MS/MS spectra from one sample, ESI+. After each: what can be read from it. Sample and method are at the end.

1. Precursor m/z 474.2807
TOP [above 70% of base peak]:
209.115 [C12H17O3+]
HIGH [30-70%]:
135.079 [C9H11O+]
MID [10-30%]:
99.080 [C6H11O+], 119.084 [C9H11+], 161.094 [C11H13O+], 191.105 [C12H15O2+]
LOW [below 10%]:
133.064 [C9H9O+], 133.085, 139.072, 173.095 [C12H13O+], 219.172 [C15H23O+], 263.199 [C17H27O2+], 304.282
-> Ion C27H40NO6+, likely [M+NH4]+ of C27H36O6; structure open. Likely class: Benzene and substituted derivatives. (p = 0.86). Elutes at 13.3 min.

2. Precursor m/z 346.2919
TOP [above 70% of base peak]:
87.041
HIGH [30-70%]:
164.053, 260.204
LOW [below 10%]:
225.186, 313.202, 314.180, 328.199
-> The ion is C19H40NO4+. This scan alone may not settle the call. Much of the strong signal is not assigned to this ion. Elutes at 13.3 min.

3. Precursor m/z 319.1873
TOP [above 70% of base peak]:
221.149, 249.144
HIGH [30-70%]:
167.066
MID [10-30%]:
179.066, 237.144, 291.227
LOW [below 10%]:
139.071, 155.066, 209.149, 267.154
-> Best ion formula, uncertain: C19H27O4+. Much of the strong signal is not assigned to this ion. Elutes at 13.4 min.

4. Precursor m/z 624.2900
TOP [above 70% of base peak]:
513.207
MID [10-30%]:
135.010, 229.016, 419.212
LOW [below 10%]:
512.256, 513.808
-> No annotation. Elutes at 13.4 min.

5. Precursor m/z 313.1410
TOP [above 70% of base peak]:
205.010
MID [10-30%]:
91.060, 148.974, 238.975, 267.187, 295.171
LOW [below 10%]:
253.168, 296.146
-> The ion is C19H21O4+. This scan alone may not settle the call. Much of the strong signal is not assigned to this ion. Elutes at 13.4 min.

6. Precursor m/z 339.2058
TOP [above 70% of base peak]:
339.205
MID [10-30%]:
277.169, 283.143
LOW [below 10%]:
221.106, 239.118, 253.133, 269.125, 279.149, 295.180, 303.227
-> Precursor loses C4H8 to 283.143. Candidate ion formulas, none certain: C19H32O3P+ (score 0.23, explains 86%). Elutes at 13.5 min.

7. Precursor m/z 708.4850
TOP [above 70% of base peak]:
133.085 [C6H13O3+], 277.214 [C18H29O2+]
HIGH [30-70%]:
233.188 [C16H25O+]
MID [10-30%]:
121.064 [C8H9O+], 131.069 [C6H11O3+], 147.079 [C10H11O+], 165.089 [C10H13O2+], 177.111 [C8H17O4+], 184.072 [C9H12O4+•]
LOW [below 10%]:
103.038 [C4H7O3+], 149.094 [C10H13O+], 175.095 [C8H15O4+], 191.105 [C12H15O2+], 259.203 [C18H27O+]
-> Ion C36H70NO12+, likely [M+NH4]+ of C36H66O12; structure open. (p = 0.90). Elutes at 13.5 min.
Structure candidates for C36H66O12 [M+NH4]+, most likely first: Octoxynol-11, CC(C)(C)CC(C)(C)c1ccc(OCCOCCOCCOCCOCCOCCOCCOCCOCCOCCOCCO)cc1, p=44%; CCCCCCCCc1ccc(OCCOCCOCCOCCOCCOCCOCCOCCOCCOCCOCCO)cc1, p=20%; something else, p=36%

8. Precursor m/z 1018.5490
TOP [above 70% of base peak]:
201.110 [C10H17O4+]
HIGH [30-70%]:
183.100 [C10H15O3+], 255.157 [C14H23O4+]
MID [10-30%]:
111.043 [C6H7O2+], 129.054 [C6H9O3+], 401.213 [C20H33O8+]
LOW [below 10%]:
147.064 [C6H11O4+], 455.259 [C24H39O8+]
-> Ion C50H84NO20+, likely [M+NH4]+ of C50H80O20; structure open. (p = 0.86). Elutes at 13.6 min.
Structure candidates for C50H80O20 [M+NH4]+, most likely first: O=C1CCCCC(=O)OCCCCOC(=O)CCCCC(=O)OCCCCOC(=O)CCCCC(=O)OCCCCOC(=O)CCCCC(=O)OCCCCOC(=O)CCCCC(=O)OCCCCO1, p=13%; something else, p=87%

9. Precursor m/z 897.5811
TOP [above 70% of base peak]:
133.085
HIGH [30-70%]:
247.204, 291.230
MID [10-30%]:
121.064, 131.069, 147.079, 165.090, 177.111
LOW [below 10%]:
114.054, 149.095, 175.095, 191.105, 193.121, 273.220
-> Small ions: 165.090 C10H13O2+, 149.095 C10H13O+, 133.085 C6H13O3+, 131.069 C6H11O3+, 121.064 C8H9O+. Elutes at 13.6 min.

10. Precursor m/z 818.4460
TOP [above 70% of base peak]:
201.111 [C10H17O4+]
HIGH [30-70%]:
111.043 [C6H7O2+], 129.054 [C6H9O3+], 183.100 [C10H15O3+]
MID [10-30%]:
184.072 [C9H12O4+•], 228.134, 255.157 [C14H23O4+], 329.157 [C16H25O7+], 401.214 [C20H33O8+]
LOW [below 10%]:
101.059 [C5H9O2+], 147.064 [C6H11O4+], 311.146 [C16H23O6+], 328.186, 383.203 [C20H31O7+]
-> Ion C40H68NO16+, likely [M+NH4]+ of C40H64O16; structure open. (p = 0.72). Elutes at 13.7 min.
Structure candidates for C40H64O16 [M+NH4]+, most likely first: O=C1CCCCC(=O)OCCCCOC(=O)CCCCC(=O)OCCCCOC(=O)CCCCC(=O)OCCCCOC(=O)CCCCC(=O)OCCCCO1, p=36%; something else, p=64%

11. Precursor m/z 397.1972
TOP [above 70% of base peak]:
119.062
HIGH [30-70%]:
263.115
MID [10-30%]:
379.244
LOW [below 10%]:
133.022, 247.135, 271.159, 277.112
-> The ion is C24H29O5+. This scan alone may not settle the call. Much of the strong signal is not assigned to this ion. Elutes at 13.7 min.

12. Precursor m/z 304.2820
TOP [above 70% of base peak]:
304.282 [precursor]
MID [10-30%]:
122.080 [C4H12NO3+], 256.262 [C16H34NO+ (loss of CH4O2)]
LOW [below 10%]:
118.085 [C5H12NO2+], 286.272 [C17H36NO2+ (loss of H2O)]
-> Tentatively N,N-bis(2-hydroxyethyl)tridecan-1-amine oxide, CCCCCCCCCCCCC[N+]([O-])(CCO)CCO or a related isomer (C17H37NO3, [M+H]+). Likely class: Organonitrogen compounds. (p = 0.52). Elutes at 13.7 min.
Structure candidates for C17H37NO3 [M+H]+, most likely first: N,N-bis(2-hydroxyethyl)tridecan-1-amine oxide, CCCCCCCCCCCCC[N+]([O-])(CCO)CCO, p=39%; something else, p=61%

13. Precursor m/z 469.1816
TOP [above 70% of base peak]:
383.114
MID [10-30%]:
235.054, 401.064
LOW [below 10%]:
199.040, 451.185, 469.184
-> Best ion formula, uncertain: C26H29O8+. This scan alone may not settle the call. Elutes at 13.7 min.

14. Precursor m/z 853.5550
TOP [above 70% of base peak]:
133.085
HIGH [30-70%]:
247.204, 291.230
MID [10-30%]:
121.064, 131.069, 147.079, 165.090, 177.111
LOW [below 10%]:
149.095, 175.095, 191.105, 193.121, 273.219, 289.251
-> Small ions: 149.095 C10H13O+, 133.085 C6H13O3+, 131.069 C6H11O3+, 121.064 C8H9O+. Elutes at 13.8 min.

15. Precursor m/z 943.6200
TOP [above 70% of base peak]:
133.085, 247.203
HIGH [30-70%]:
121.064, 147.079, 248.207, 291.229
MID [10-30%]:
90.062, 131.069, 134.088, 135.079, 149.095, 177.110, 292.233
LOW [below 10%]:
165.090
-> Small ions: 165.090 C10H13O2+, 149.095 C10H13O+, 135.079 C9H11O+, 133.085 C6H13O3+, 131.069 C6H11O3+, 121.064 C8H9O+. Elutes at 13.8 min.

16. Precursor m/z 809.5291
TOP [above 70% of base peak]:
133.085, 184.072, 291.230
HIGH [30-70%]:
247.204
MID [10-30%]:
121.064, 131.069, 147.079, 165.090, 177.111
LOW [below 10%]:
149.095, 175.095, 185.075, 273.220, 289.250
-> Small ions: 149.095 C10H13O+, 133.085 C6H13O3+, 131.069 C6H11O3+, 121.064 C8H9O+. Elutes at 13.8 min.

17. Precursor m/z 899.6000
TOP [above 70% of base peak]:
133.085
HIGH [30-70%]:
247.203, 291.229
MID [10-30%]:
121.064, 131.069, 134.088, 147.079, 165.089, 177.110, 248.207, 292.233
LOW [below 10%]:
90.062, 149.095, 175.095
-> Small ions: 149.095 C10H13O+, 133.085 C6H13O3+, 131.069 C6H11O3+, 121.064 C8H9O+. Elutes at 13.8 min.

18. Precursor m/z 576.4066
TOP [above 70% of base peak]:
133.085 [C6H13O3+], 277.214 [C18H29O2+]
HIGH [30-70%]:
121.064 [C8H9O+], 165.090 [C10H13O2+], 233.188 [C16H25O+]
MID [10-30%]:
103.038 [C4H7O3+], 147.079 [C10H11O+], 177.111 [C8H17O4+], 209.116 [C12H17O3+]
LOW [below 10%]:
149.022 [C8H5O3+], 193.048 [C10H9O4+], 259.203 [C18H27O+], 321.241, 420.106
-> Tentatively Anapoe-X-114, CC(C)(C)CC(C)(C)c1ccc(OCCOCCOCCOCCOCCOCCOCCOCCO)cc1 (C30H54O9, [M+NH4]+). Likely class: Benzene and substituted derivatives. (p = 0.59). Elutes at 13.9 min.
Structure candidates for C30H54O9 [M+NH4]+, most likely first: Anapoe-X-114, CC(C)(C)CC(C)(C)c1ccc(OCCOCCOCCOCCOCCOCCOCCOCCO)cc1, p=59%; something else, p=41%

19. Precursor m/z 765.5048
TOP [above 70% of base peak]:
133.085 [C6H13O3+], 291.230 [C19H31O2+]
HIGH [30-70%]:
247.204 [C17H27O+]
MID [10-30%]:
121.064 [C8H9O+], 131.069 [C6H11O3+], 165.090 [C10H13O2+], 177.111 [C8H17O4+]
LOW [below 10%]:
147.079 [C10H11O+], 149.095 [C10H13O+], 175.095 [C8H15O4+], 191.105 [C12H15O2+], 209.116 [C12H17O3+], 273.219 [C19H29O+], 289.250 [C20H33O+]
-> Best ion formula, uncertain: C38H73N2O13+. (p = 0.56). Elutes at 14.0 min.

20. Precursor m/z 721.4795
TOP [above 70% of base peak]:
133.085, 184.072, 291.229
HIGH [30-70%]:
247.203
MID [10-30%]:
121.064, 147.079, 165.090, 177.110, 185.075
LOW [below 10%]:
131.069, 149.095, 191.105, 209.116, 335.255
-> Small ions: 149.095 C10H13O+, 133.085 C6H13O3+, 131.069 C6H11O3+, 121.064 C8H9O+. Elutes at 14.1 min.

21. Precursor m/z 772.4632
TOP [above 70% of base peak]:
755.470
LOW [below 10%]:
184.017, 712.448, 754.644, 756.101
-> The ion is C36H70NO16+. This scan alone may not settle the call. Elutes at 14.1 min.

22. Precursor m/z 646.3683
TOP [above 70% of base peak]:
535.317 [C37H43O3+]
MID [10-30%]:
135.030, 419.234
LOW [below 10%]:
629.352
-> Ion C39H52NO7+, likely [M+NH4]+ of C39H48O7; structure open. Likely class: Benzene and substituted derivatives. This scan alone may not settle the call. (p = 0.89). Elutes at 14.1 min.
Structure candidates for C39H48O7 [M+NH4]+, most likely first: CC(C)OCC(O)COc1ccc(C(C)(C)c2ccc(OCC(O)COc3ccc(C(C)(C)c4ccc(O)cc4)cc3)cc2)cc1 (in silico), p=11%; CC(C)Oc1ccc(C(C)(C)c2ccc(OCC(O)COc3ccc(C(C)(C)c4ccc(OCC(O)CO)cc4)cc3)cc2)cc1 (in silico), p=3%; something else, p=86%

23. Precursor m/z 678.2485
TOP [above 70% of base peak]:
149.022 [C8H5O3+], 193.048 [C10H9O4+], 661.222 [C36H37O12+ (loss of NH3)]
HIGH [30-70%]:
235.095 [C13H15O4+], 341.063 [C18H13O7+], 359.073 [C18H15O8+], 575.150 [C31H27O11+]
MID [10-30%]:
199.074 [C13H11O2+], 217.084 [C13H13O3+], 383.110 [C21H19O7+], 427.135 [C23H23O8+]
LOW [below 10%]:
181.064 [C13H9O+], 253.105 [C13H17O5+], 261.110 [C15H17O4+]
-> Ion C36H40NO12+, likely [M+NH4]+ of C36H36O12; structure open. (p = 0.71). Elutes at 14.1 min.
Structure candidates for C36H36O12 [M+NH4]+, most likely first: CC1(C)COC(=O)c2ccc(cc2)C(=O)OCCOC(=O)c2ccc(cc2)C(=O)OCC(C)(C)COC(=O)c2ccc(cc2)C(=O)OC1 (in silico), p=6%; CC1(C)COC(=O)c2cccc(c2)C(=O)OCCOC(=O)c2cccc(c2)C(=O)OCC(C)(C)COC(=O)c2cccc(c2)C(=O)OC1 (in silico), p=5%; something else, p=89%

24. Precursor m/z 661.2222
TOP [above 70% of base peak]:
149.022 [C8H5O3+]
HIGH [30-70%]:
193.048 [C10H9O4+]
MID [10-30%]:
199.074 [C13H11O2+], 217.084 [C13H13O3+], 341.063 [C18H13O7+], 359.073 [C18H15O8+]
LOW [below 10%]:
235.095 [C13H15O4+], 253.105 [C13H17O5+], 261.110 [C15H17O4+], 383.110 [C21H19O7+]
-> Best ion formula, uncertain: C36H37O12+. (p = 0.72). Elutes at 14.2 min.
Structure candidates for C36H36O12 [M+H]+, most likely first: CC1(C)COC(=O)c2ccccc2C(=O)OCCOC(=O)c2ccccc2C(=O)OCC(C)(C)COC(=O)c2ccccc2C(=O)OC1 (in silico), p=15%; something else, p=85%

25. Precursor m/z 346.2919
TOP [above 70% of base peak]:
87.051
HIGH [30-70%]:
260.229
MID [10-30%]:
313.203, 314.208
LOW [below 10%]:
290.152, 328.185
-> Best ion formula, uncertain: C19H40NO4+. This scan alone may not settle the call. Much of the strong signal is not assigned to this ion. Elutes at 14.3 min.

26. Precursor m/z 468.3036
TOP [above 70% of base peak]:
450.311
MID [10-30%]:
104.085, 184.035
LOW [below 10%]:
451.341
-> The ion is C22H47NO7P+. This scan alone may not settle the call. Much of the strong signal is not assigned to this ion. Elutes at 14.3 min.

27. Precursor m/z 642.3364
TOP [above 70% of base peak]:
135.079 [C9H11O+], 191.105 [C12H15O2+ (piece *C(C)(C)c1ccc(OCC2CO2)cc1)]
MID [10-30%]:
173.095 [C12H13O+], 325.177 [C21H25O3+]
LOW [below 10%]:
133.064 [C9H9O+], 147.079 [C10H11O+], 161.095 [C11H13O+], 475.244 [C30H35O5+]
-> Likely CC(C)(c1ccc(OCC(O)COc2ccc(C(C)(C)c3ccc(OCC4CO4)cc3)cc2)cc1)c1ccc(OCC2CO2)cc1 (C39H44O7, [M+NH4]+). Likely class: Benzene and substituted derivatives. (p = 0.70). Elutes at 14.3 min.
Structure candidates for C39H44O7 [M+NH4]+, most likely first: CC(C)(c1ccc(OCC(O)COc2ccc(C(C)(C)c3ccc(OCC4CO4)cc3)cc2)cc1)c1ccc(OCC2CO2)cc1, p=70%; something else, p=30%

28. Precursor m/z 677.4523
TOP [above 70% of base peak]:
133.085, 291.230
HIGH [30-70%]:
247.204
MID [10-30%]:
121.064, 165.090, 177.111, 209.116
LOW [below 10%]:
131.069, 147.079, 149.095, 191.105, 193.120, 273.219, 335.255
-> Small ions: 133.085 C6H13O3+, 131.069 C6H11O3+, 121.064 C8H9O+. Candidate ion formulas, none certain: C46H61O4+ (score 0.10, explains 92%); C37H66NaO9+ (score 0.08, explains 95%). Elutes at 14.3 min.

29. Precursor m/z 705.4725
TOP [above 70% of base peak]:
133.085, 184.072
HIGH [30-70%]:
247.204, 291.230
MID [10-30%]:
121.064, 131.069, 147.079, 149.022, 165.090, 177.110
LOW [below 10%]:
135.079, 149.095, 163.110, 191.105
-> Small ions: 163.110 C11H15O+, 149.095 C10H13O+, 135.079 C9H11O+, 133.085 C6H13O3+, 131.069 C6H11O3+, 121.064 C8H9O+. Elutes at 14.4 min.

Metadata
Source: Homo sapiens
Acquired on: LTQ Orbitrap Velos
Preparation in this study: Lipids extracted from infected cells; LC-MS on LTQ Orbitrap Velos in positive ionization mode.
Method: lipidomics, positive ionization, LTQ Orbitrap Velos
Dose: MOI 5
Strain: 2B4
Material: cells
Treatment: mock infection
Time: 36 h post-infection
Title: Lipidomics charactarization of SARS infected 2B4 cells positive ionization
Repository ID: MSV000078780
